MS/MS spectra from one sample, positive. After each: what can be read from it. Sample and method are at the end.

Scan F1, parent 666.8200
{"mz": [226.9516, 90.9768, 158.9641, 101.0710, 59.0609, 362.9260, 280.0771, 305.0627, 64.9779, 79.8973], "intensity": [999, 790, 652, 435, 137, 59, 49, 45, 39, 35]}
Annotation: Reads as inorganic or metal-containing ion. Confidence 0.80. Elutes at 7.5 min.

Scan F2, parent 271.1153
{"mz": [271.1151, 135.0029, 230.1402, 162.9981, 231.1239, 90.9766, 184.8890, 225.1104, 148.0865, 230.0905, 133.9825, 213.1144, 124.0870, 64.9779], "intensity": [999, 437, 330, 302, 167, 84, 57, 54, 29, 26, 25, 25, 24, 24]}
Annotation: Precursor loses CH2O2 to 225.1104. Small ions: 148.0865 C8H10N3+. No formula scored well. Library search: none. Elutes at 7.5 min.

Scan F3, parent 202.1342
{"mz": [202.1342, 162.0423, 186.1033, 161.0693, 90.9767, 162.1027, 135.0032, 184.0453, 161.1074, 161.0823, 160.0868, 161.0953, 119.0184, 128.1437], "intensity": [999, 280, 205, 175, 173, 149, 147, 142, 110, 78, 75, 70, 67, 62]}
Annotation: Best ion formula, uncertain: C12H16N3+. A better scan would help confirm this. Elutes at 7.5 min.

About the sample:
Organism or sample type: Rattus norvegicus
Mass spectrometer: Q Exactive
Study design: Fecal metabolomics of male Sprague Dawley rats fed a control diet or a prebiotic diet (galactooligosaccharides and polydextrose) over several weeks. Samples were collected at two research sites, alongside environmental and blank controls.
Sample metadata: material: feces
Title: ONR RatStudy
MassIVE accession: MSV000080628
